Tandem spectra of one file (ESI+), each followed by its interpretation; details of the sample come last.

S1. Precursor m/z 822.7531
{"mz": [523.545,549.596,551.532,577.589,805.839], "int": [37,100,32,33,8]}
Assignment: Ion formula probably C51H100NO6+. RT 27.7 min.
Peaks:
523.545 C35H71O2+
549.596 C38H77O+

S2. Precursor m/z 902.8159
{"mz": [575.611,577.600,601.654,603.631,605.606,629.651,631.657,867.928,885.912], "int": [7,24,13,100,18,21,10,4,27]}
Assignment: Ion formula probably C57H108NO6+. RT 28.4 min.
Peaks:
575.611 C40H79O+

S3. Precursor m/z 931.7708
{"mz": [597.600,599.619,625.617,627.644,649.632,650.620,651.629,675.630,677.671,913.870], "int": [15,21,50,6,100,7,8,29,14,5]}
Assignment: Ion formula probably C59H104NaO6+. This scan alone may not settle the call. RT 28.0 min.

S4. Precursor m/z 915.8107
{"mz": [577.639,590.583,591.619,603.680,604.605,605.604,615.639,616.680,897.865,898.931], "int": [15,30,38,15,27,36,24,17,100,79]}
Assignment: Ion formula probably C57H107N2O6+. This ion alone may not settle the call. RT 27.8 min.

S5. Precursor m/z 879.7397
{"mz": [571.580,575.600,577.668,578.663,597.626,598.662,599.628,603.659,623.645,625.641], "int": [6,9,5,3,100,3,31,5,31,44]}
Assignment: Composition C55H100NaO6+; not identified further. This scan alone may not settle the call. RT 27.8 min.

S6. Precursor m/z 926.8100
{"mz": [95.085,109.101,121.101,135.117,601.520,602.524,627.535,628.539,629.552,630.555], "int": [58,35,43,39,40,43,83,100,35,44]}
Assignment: Ion formula probably C59H106NO6+. What was isolated is the M+2 isotope of that ion. RT 27.9 min.

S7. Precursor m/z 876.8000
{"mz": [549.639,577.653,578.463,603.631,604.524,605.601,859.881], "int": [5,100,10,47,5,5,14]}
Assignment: Composition C55H106NO6+; not identified further. Likely class: Glycerolipids. This scan alone may not settle the call. RT 28.2 min.

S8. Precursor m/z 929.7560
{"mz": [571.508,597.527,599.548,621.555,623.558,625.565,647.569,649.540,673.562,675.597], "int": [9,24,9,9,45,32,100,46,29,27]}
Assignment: Ion formula probably C59H102NaO6+. This scan alone may not settle the call. RT 27.7 min.

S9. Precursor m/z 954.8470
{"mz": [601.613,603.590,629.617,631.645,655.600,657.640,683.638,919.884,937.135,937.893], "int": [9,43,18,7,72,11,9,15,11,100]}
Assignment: Composition C61H112NO6+; not identified further. RT 28.4 min.

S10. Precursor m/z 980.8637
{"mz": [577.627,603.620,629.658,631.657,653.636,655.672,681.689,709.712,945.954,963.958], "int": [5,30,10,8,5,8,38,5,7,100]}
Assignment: Composition C63H114NO6+; not identified further. This scan alone may not settle the call. Some main peaks are unassigned, so the spectrum may be mixed. RT 28.5 min.

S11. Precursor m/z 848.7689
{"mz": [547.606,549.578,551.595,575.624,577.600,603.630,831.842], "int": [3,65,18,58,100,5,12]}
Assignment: Composition C53H102NO6+; not identified further. This scan alone may not settle the call. RT 27.9 min.

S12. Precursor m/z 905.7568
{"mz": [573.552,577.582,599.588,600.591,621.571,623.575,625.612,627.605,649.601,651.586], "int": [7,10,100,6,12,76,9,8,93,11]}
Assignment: Composition C57H102NaO6+; not identified further. This scan alone may not settle the call. RT 28.1 min.

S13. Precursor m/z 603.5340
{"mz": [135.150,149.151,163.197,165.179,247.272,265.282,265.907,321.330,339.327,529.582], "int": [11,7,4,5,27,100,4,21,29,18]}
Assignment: Ion formula probably C39H71O4+. This scan alone may not settle the call. Some main peaks are unassigned, so the spectrum may be mixed. RT 28.2 min.

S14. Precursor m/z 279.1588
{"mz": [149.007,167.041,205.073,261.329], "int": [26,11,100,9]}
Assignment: Composition C16H23O4+; not identified further. This scan alone may not settle the call. Some main peaks are unassigned, so the spectrum may be mixed. RT 28.5 min.

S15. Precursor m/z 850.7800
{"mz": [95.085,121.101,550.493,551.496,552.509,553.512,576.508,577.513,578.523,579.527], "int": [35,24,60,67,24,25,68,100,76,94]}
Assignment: Fragments with one fitting formula: 121.101 C9H13+, 95.085 C7H11+. Formula: undetermined. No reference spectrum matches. RT 27.9 min.

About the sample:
Sample origin: Homo sapiens
Acquired on: LTQ Orbitrap Velos
Study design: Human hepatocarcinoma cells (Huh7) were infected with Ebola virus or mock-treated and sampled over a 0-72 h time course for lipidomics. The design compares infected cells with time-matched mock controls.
Run details: method: lipidomics LC-MS/MS positive mode, LTQ Orbitrap Velos; time: 0 h; material: hepatocarcinoma cell line cells; extract: chloroform/methanol lipid phase (MPLEx); treatment: mock infection (no virus)
Data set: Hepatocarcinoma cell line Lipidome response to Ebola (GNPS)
